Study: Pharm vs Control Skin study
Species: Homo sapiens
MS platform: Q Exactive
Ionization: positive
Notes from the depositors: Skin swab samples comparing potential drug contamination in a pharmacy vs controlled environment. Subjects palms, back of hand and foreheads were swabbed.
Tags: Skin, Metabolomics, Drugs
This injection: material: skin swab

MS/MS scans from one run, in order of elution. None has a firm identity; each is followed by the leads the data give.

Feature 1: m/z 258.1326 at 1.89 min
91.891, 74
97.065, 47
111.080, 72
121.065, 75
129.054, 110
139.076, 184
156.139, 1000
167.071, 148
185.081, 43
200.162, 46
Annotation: Small ions: 167.071 C9H11O3+, 156.139 C9H18NO+, 139.076 C8H11O2+, 121.065 C8H9O+, 111.080 C7H11O+.

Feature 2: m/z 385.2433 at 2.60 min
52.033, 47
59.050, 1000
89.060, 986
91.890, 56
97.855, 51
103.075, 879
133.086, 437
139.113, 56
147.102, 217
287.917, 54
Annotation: Fragments: 89.060 C4H9O2+, 59.050 C3H7O+. Likely COCCOCCOCCOCCOCCOCCOCCOCCO (C17H36O9, [M+H]+).
Possible structures for C17H36O9 [M+H]+ (probability): COCCOCCOCCOCCOCCOCCOCCOCCO (0.70); none of these (0.30)

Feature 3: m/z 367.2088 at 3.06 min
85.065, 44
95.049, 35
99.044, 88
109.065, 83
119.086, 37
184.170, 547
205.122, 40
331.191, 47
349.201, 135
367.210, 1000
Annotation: Best ion formula, uncertain: C18H32NaO6+. A better scan would help confirm this.

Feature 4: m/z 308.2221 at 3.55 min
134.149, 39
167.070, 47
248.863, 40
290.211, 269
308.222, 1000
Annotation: Peaks explained: 290.211 C18H28NO2+, 167.070 C9H11O3+. Likely formula C18H29NO3 ([M+H]+, ion C18H30NO3+).
Possible structures for C18H29NO3 [M+H]+ (probability): O=C(O)CC1(CN2CC3(CCCCC3)CC2=O)CCCCC1 (0.27); none of these (0.73)
